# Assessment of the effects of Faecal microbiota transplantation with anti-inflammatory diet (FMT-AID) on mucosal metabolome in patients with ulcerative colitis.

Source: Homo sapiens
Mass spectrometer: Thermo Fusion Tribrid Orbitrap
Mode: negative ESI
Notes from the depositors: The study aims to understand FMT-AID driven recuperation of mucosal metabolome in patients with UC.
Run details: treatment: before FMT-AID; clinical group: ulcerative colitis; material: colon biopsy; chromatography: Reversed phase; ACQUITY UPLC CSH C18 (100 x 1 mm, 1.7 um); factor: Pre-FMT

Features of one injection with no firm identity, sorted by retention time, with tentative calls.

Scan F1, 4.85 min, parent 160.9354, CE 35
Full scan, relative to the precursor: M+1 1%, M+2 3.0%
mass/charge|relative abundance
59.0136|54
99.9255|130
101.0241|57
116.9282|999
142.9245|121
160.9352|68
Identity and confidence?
Reads as inorganic or metal-containing ion. Confidence 0.80.

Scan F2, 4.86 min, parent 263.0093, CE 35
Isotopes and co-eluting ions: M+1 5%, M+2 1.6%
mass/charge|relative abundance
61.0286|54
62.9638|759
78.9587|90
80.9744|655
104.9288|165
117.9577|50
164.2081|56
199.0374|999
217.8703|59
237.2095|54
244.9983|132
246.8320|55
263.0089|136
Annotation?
Ion formula probably C5H13O8P2-. Confidence 0.89.
Fragment ions: 263.0089: precursor; 244.9983: C5H11O7P2- loss of H2O; 80.9744: H2O3P-; 78.9587: O3P-; 61.0286: C2H5O2-

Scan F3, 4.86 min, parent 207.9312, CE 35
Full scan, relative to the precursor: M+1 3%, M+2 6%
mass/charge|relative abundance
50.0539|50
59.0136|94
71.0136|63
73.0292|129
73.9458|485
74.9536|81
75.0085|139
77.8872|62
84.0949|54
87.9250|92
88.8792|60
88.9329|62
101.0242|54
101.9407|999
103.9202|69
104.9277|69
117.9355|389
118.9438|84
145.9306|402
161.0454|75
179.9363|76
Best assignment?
Reads as inorganic or metal-containing ion. Confidence 0.80.

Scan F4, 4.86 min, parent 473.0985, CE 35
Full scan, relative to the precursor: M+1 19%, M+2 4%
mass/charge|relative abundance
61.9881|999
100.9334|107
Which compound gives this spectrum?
Ranked ion formulas (unconfirmed): C25H17N2O8- (35% of fragment height). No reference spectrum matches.

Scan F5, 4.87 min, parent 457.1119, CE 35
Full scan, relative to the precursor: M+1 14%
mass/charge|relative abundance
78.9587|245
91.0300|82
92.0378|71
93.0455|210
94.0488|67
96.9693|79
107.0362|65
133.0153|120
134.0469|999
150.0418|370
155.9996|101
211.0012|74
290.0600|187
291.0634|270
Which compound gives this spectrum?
Ion formula probably C18H22N3O9S-. What was isolated is the M+1 isotope of that ion.

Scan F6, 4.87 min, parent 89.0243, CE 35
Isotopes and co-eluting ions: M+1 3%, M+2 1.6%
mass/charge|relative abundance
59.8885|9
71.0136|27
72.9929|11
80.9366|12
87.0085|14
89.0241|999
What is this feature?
Ion C3H5O3-, likely [M-H]- of C3H6O3; structure open. Confidence 0.78.
Fragment ions: 89.0241: precursor; 72.9929: C2HO3- loss of CH4; 71.0136: C3H3O2- loss of H2O
Structure candidates for C3H6O3 [M-H]-, most likely first: Dihydroxyacetone, O=C(CO)CO (36%); Lactic acid, CC(O)C(=O)O (10%); 1,1-dihydroxypropan-2-one, CC(=O)C(O)O (4%); not listed (50%)

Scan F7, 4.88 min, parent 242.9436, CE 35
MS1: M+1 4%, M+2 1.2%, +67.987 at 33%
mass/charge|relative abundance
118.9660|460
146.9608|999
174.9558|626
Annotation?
Reads as inorganic or metal-containing ion. Confidence 0.80.

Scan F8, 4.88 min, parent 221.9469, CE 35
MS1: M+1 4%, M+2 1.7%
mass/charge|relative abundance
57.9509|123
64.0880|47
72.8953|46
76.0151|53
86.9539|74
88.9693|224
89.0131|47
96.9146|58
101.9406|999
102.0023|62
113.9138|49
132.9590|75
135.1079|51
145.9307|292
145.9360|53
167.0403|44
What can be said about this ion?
Reads as inorganic or metal-containing ion. Confidence 0.80.

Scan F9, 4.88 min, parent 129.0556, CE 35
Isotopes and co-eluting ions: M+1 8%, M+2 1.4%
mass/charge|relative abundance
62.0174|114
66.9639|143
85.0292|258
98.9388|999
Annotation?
Ion formula probably C6H9O3-. Some main peaks are unassigned, so the spectrum may be mixed.

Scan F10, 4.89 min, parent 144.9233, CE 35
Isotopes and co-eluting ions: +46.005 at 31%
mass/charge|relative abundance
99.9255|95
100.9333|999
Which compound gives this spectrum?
Reads as inorganic or metal-containing ion. Confidence 0.80.

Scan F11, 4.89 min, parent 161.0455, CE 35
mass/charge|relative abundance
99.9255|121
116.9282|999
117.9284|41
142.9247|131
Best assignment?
Reads as inorganic or metal-containing ion. Confidence 0.80. The spectrum may be mixed.

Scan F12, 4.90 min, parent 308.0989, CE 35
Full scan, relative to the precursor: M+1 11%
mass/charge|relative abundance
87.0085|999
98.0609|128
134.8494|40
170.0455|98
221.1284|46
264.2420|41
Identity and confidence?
Tentatively N-acetylneuraminate, CC(=O)NC1C(O)CC(O)(C(=O)O)OC1C(O)C(O)CO (C11H19NO9, [M-H]-). Class: Organooxygen compounds. Confidence 0.52.
Fragment ions: 170.0455: C7H8NO4-; 98.0609: C5H8NO-; 87.0085: C3H3O3-
Structure candidates for C11H19NO9 [M-H]-, most likely first: N-acetylneuraminate, CC(=O)NC1C(O)CC(O)(C(=O)O)OC1C(O)C(O)CO (52%); Aceneuramic acid, CC(=O)NC(C(O)CC(=O)C(=O)O)C(O)C(O)C(O)CO (8%); not listed (40%)

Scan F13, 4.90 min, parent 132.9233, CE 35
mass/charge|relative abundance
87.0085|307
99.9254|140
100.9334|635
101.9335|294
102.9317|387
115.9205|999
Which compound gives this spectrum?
Reads as inorganic or metal-containing ion. Confidence 0.80.

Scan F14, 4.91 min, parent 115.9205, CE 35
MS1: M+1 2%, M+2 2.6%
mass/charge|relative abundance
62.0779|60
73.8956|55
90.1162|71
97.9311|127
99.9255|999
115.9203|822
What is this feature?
Reads as inorganic or metal-containing ion. Confidence 0.65.

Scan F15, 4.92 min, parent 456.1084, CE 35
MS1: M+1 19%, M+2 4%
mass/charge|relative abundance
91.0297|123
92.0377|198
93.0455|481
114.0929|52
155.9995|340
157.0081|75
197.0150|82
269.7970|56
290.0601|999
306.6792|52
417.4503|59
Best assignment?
[M+HCOO]- of C17H21N3O7S; a weak lead is O=S(=O)(Nc1ccccn1)c1ccc(NC2OC(CO)C(O)C(O)C2O)cc1 or something close to it. Class: Benzene and substituted derivatives. Confidence 0.51.
Fragment ions: 290.0601: C13H12N3O3S-; 157.0081: C5H5N2O2S-; 155.9995: C5H4N2O2S-•; 114.0929: C6H12NO-; 93.0455: C5H5N2-; 92.0377: C5H4N2-•; 91.0297: C5H3N2-
Structure candidates for C17H21N3O7S [M+HCOO]-, most likely first: O=S(=O)(Nc1ccccn1)c1ccc(NC2OC(CO)C(O)C(O)C2O)cc1 (39%); O=CC(Nc1ccc(S(=O)(=O)Nc2ccccn2)cc1)C(O)C(O)C(O)CO (in silico) (4%); not listed (57%)
